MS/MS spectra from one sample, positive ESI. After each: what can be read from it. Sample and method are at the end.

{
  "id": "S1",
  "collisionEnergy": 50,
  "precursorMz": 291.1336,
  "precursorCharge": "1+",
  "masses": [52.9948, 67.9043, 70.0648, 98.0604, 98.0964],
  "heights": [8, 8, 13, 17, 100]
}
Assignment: Ion C15H19N2O4+, likely [M+H]+ of C15H18N2O4; structure open. The spectrum may be mixed. tR 10.3 min.
Peaks: 70.0648 C4H8N+; 98.0604 C5H8NO+; 98.0964 C6H12N+

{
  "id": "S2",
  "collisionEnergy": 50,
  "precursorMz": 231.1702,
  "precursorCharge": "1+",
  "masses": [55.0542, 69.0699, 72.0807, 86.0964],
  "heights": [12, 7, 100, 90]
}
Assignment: [M+H]+ of C11H22N2O3; a weak lead is ValylIsoleucine, CCC(C)C(NC(=O)C(N)C(C)C)C(=O)O or something close to it. tR 10.2 min.
Peaks: 55.0542 C4H7+; 69.0699 C5H9+; 72.0807 C4H10N+; 86.0964 C5H12N+

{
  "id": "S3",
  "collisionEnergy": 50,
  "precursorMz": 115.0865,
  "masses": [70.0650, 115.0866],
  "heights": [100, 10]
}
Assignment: Ion C5H11N2O+, likely [M+H]+ of C5H10N2O; structure open. Class: Carboxylic acids and derivatives. tR 10.3 min.
Peaks: 70.0650 C4H8N+; 115.0866 C5H11N2O+ (precursor)
Chance of each structure for C5H10N2O [M+H]+: prolinamide, NC(=O)C1CCCN1: 0.25; other: 0.75

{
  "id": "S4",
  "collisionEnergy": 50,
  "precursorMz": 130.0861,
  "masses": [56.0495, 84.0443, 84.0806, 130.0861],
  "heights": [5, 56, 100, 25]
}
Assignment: Tentatively Pipecolic acid, O=C(O)C1CCCCN1 (C6H11NO2, [M+H]+). tR 10.2 min.
Peaks: 56.0495 C3H6N+; 84.0443 C4H6NO+; 84.0806 C5H10N+; 130.0861 C6H12NO2+ (precursor)
Chance of each structure for C6H11NO2 [M+H]+: Pipecolic acid, O=C(O)C1CCCCN1: 0.70; other: 0.30

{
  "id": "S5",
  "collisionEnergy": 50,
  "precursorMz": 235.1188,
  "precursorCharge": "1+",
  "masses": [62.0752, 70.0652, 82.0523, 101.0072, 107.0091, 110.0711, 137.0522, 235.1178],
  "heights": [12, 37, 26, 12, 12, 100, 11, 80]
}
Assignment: Likely Cyclo(his-pro), O=C1C(Cc2cnc[nH]2)N=C(O)C2CCCN12 (C11H14N4O2, [M+H]+). Class: Carboxylic acids and derivatives. tR 10.3 min.
Peaks: 70.0652 C4H8N+ pyrrolinium (proline/pyrrolidine immonium); 110.0711 C5H8N3+ histidine immonium; 235.1178 C11H15N4O2+ (precursor)
Chance of each structure for C11H14N4O2 [M+H]+: Cyclo(his-pro), O=C1C(Cc2cnc[nH]2)N=C(O)C2CCCN12: 0.82; other: 0.18

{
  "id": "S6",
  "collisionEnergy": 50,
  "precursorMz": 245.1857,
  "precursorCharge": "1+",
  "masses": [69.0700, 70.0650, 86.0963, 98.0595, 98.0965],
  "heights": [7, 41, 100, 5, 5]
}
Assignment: [M+H]+ of C12H24N2O3; a weak lead is H-Leu-Ile-OH, CCC(C)C(NC(=O)C(N)CC(C)C)C(=O)O or something close to it. tR 10.3 min.
Peaks: 69.0700 C5H9+; 70.0650 C4H8N+; 86.0963 C5H12N+; 98.0595 C5H8NO+; 98.0965 C6H12N+

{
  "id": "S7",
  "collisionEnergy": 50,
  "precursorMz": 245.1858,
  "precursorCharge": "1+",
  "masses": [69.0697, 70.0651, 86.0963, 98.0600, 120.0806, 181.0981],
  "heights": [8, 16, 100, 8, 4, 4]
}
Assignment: [M+H]+ of C12H24N2O3; a weak lead is H-Leu-Ile-OH, CCC(C)C(NC(=O)C(N)CC(C)C)C(=O)O or something close to it. Class: Carboxylic acids and derivatives. tR 10.2 min.
Peaks: 69.0697 C5H9+; 70.0651 C4H8N+; 86.0963 C5H12N+; 98.0600 C5H8NO+; 120.0806 C8H10N+

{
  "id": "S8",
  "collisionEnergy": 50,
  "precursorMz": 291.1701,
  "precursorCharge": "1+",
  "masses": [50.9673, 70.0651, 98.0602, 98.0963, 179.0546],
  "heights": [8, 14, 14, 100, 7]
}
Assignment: [M+H]+ of C16H22N2O3; a weak lead is ethyl piperidinoacetylaminobenzoate, CCOC(=O)c1ccc(NC(=O)CN2CCCCC2)cc1 or something close to it. Class: Benzene and substituted derivatives. tR 10.3 min.
Peaks: 70.0651 C4H8N+; 98.0602 C5H8NO+; 98.0963 C6H12N+
Chance of each structure for C16H22N2O3 [M+H]+: ethyl piperidinoacetylaminobenzoate, CCOC(=O)c1ccc(NC(=O)CN2CCCCC2)cc1: 0.38; CN1CCCCC1C(=O)NC(Cc1ccccc1)C(=O)O: 0.05; other: 0.57

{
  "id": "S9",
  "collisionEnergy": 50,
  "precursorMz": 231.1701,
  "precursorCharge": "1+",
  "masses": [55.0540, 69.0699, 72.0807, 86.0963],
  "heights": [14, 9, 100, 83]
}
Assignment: [M+H]+ of C11H22N2O3; a weak lead is ValylIsoleucine, CCC(C)C(NC(=O)C(N)C(C)C)C(=O)O or something close to it. Class: Carboxylic acids and derivatives. tR 10.3 min.
Peaks: 55.0540 C4H7+; 69.0699 C5H9+; 72.0807 C4H10N+; 86.0963 C5H12N+

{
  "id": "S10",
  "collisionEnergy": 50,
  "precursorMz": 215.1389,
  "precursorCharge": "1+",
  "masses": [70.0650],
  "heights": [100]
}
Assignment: [M+H]+ of C10H18N2O3; probably H-Pro-Val-OH, CC(C)C(NC(=O)C1CCCN1)C(=O)O or a near isomer. Class: Carboxylic acids and derivatives. tR 10.2 min.
Peaks: 70.0650 C4H8N+
Chance of each structure for C10H18N2O3 [M+H]+: H-Pro-Val-OH, CC(C)C(NC(=O)C1CCCN1)C(=O)O: 0.77; other: 0.23

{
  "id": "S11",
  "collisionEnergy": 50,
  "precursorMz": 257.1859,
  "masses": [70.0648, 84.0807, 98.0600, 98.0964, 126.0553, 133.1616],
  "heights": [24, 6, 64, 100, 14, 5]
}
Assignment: Best ion formula, uncertain: C13H25N2O3+. The spectrum may be mixed. tR 10.3 min.
Peaks: 70.0648 C4H8N+; 84.0807 C5H10N+; 98.0600 C5H8NO+; 98.0964 C6H12N+; 126.0553 C6H8NO2+

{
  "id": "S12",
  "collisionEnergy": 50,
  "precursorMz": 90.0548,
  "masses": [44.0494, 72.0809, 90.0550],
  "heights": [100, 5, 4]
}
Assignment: Tentatively Alanine, CC(N)C(=O)O (C3H7NO2, [M+H]+). Class: Carboxylic acids and derivatives. tR 10.3 min.
Peaks: 44.0494 C2H6N+; 90.0550 C3H8NO2+ (precursor)
Chance of each structure for C3H7NO2 [M+H]+: Alanine, CC(N)C(=O)O: 0.51; Sarcosine, CNCC(=O)O: 0.13; other: 0.36

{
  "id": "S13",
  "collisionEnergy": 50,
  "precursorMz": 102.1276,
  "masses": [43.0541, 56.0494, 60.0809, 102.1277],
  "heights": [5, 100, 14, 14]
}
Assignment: Ion C6H16N+, likely [M+H]+ of C6H15N; structure open. The spectrum may be mixed. tR 10.3 min.

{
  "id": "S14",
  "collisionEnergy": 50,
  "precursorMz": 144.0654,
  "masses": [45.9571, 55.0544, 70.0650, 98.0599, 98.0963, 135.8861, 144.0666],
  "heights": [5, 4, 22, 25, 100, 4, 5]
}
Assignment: Ion C6H10NO3+, likely [M+H]+ of C6H9NO3; structure open. Much of the strong signal is not assigned to this ion. The spectrum may be mixed. tR 10.3 min.

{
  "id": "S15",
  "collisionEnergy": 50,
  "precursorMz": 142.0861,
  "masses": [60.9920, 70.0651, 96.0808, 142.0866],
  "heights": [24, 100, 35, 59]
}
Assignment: Ion C7H12NO2+, likely [M+H]+ of C7H11NO2; structure open. tR 10.3 min.
Peaks: 70.0651 C4H8N+; 96.0808 C6H10N+; 142.0866 C7H12NO2+ (precursor)

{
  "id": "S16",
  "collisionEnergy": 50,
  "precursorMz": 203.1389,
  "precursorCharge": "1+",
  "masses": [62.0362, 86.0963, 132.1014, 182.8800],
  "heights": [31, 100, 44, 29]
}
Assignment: Ion C9H19N2O3+, likely [M+H]+ of C9H18N2O3; structure open. Class: Carboxylic acids and derivatives. tR 10.3 min.
Peaks: 86.0963 C5H12N+; 132.1014 C6H14NO2+
Chance of each structure for C9H18N2O3 [M+H]+: Ala-Ile, CCC(C)C(NC(=O)C(C)N)C(=O)O: 0.28; Ala-Leu, CC(C)CC(NC(=O)C(C)N)C(=O)O: 0.05; other: 0.67

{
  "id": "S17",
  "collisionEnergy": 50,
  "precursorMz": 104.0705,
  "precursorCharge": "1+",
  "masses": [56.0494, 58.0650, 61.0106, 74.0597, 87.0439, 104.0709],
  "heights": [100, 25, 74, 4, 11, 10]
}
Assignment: Ion C4H10NO2+, likely [M+H]+ of C4H9NO2; structure open. tR 10.3 min.
Peaks: 56.0494 C3H6N+; 58.0650 C3H8N+; 74.0597 C3H8NO+; 87.0439 C4H7O2+; 104.0709 C4H10NO2+ (precursor)
Chance of each structure for C4H9NO2 [M+H]+: (3-aminooxetan-3-yl)methanol, NC1(CO)COC1: 0.11; other: 0.89

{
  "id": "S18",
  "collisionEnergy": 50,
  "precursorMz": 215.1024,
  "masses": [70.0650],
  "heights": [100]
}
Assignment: Ion C9H15N2O4+, likely [M+H]+ of C9H14N2O4; structure open. Class: Carboxylic acids and derivatives. The spectrum may be mixed. tR 10.3 min.
Peaks: 70.0650 C4H8N+

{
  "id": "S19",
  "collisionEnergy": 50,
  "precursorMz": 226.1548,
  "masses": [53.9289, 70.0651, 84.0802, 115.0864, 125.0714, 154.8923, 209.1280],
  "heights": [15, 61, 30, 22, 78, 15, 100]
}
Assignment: Ion C11H20N3O2+, likely [M+H]+ of C11H19N3O2; structure open. Class: Carboxylic acids and derivatives. tR 10.3 min.
Peaks: 70.0651 C4H8N+; 84.0802 C5H10N+; 115.0864 C5H11N2O+; 125.0714 C6H9N2O+; 209.1280 C11H17N2O2+
Chance of each structure for C11H19N3O2 [M+H]+: NCCCCC1NC(=O)C2CCCN2C1=O: 0.30; other: 0.70

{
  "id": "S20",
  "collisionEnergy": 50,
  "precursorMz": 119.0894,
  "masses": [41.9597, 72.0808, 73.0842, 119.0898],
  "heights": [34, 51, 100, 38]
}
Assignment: Ion formula C5H12NO2+; adduct and structure open. The selected precursor is its M+1 isotope peak. tR 10.3 min.

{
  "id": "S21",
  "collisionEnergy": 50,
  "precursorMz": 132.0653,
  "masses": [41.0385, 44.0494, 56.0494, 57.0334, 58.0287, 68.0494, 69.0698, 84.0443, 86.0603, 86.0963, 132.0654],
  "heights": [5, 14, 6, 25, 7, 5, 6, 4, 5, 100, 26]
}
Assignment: Ion formula C5H10NO3+; adduct and structure open. Much of the strong signal is not assigned to this ion. The spectrum may be mixed. tR 10.3 min.

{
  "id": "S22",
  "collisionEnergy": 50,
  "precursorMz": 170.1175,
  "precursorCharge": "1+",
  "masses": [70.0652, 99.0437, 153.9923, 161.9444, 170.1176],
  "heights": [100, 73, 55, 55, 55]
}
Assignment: Ion C9H16NO2+, likely [M+H]+ of C9H15NO2; structure open. tR 10.2 min.
Peaks: 70.0652 C4H8N+; 99.0437 C5H7O2+; 170.1176 C9H16NO2+ (precursor)

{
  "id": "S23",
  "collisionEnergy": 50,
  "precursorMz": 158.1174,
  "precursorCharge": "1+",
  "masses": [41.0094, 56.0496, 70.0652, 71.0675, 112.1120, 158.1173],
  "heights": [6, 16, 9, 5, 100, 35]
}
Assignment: Ion C8H16NO2+, likely [M+H]+ of C8H15NO2; structure open. Class: Carboxylic acids and derivatives. tR 10.2 min.
Peaks: 56.0496 C3H6N+; 70.0652 C4H8N+; 112.1120 C7H14N+; 158.1173 C8H16NO2+ (precursor)

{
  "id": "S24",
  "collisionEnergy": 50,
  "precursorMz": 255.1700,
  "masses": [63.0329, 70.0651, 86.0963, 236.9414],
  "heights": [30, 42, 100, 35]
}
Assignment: Best ion formula, uncertain: C13H23N2O3+. tR 10.3 min.
Peaks: 70.0651 C4H8N+; 86.0963 C5H12N+

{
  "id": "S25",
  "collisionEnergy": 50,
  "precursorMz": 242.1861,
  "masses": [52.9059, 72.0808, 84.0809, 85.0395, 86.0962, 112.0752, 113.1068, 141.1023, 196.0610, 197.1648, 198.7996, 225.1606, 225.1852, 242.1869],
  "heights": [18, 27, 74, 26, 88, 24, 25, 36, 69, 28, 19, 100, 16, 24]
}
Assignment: Ion C12H24N3O2+, likely [M+H]+ of C12H23N3O2; structure open. tR 10.2 min.
Peaks: 72.0808 C4H10N+; 84.0809 C5H10N+; 85.0395 C3H5N2O+; 86.0962 C5H12N+; 112.0752 C6H10NO+; 113.1068 C6H13N2+; 141.1023 C7H13N2O+; 197.1648 C11H21N2O+; 225.1606 C12H21N2O2+; 242.1869 C12H24N3O2+ (precursor)
Chance of each structure for C12H23N3O2 [M+H]+: 3-(4-aminobutyl)-6-(2-methylpropyl)piperazine-2,5-dione, CC(C)CC1NC(=O)C(CCCCN)NC1=O: 0.34; 3-(4-aminobutyl)-6-[(2S)-butan-2-yl]piperazine-2,5-dione, CCC(C)C1NC(=O)C(CCCCN)NC1=O (in silico): 0.12; other: 0.54

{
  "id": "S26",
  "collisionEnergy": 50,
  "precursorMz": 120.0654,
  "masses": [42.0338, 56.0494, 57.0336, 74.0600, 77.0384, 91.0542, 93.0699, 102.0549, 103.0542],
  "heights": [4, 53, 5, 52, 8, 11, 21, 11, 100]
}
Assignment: Ion formula C4H10NO3+; adduct and structure open. tR 10.3 min.

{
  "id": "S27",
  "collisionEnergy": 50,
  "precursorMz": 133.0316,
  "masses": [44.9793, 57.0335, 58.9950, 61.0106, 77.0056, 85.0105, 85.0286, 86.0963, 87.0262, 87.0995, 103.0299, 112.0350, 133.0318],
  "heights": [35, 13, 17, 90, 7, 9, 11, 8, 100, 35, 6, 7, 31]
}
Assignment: Ion C5H9O2S+, likely [M+H]+ of C5H8O2S; structure open. The spectrum may be mixed. tR 10.2 min.
Peaks: 44.9793 CHS+; 57.0335 C3H5O+; 58.9950 C2H3S+; 61.0106 C2H5S+; 77.0056 C2H5OS+; 85.0105 C4H5S+; 85.0286 C4H5O2+; 87.0262 C4H7S+; 133.0318 C5H9O2S+ (precursor)
Chance of each structure for C5H8O2S [M+H]+: 3-methylsulfanyloxolan-2-one, CSC1CCOC1=O: 0.19; other: 0.81

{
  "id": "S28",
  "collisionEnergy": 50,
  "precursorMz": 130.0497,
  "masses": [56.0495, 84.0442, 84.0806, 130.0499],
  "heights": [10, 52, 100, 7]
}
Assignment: Ion formula C5H8NO3+; adduct and structure open. Much of the strong signal is not assigned to this ion. The spectrum may be mixed. tR 10.2 min.

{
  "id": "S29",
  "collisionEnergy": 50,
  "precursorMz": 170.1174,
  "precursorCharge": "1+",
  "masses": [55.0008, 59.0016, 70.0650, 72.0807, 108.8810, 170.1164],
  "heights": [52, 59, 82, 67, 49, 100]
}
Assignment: Ion formula C9H16NO2+; adduct and structure open. tR 10.3 min.

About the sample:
Instrument: Thermo Orbitrap Exploris 240
Run details: run type: blank; material: Bacterial cells
Data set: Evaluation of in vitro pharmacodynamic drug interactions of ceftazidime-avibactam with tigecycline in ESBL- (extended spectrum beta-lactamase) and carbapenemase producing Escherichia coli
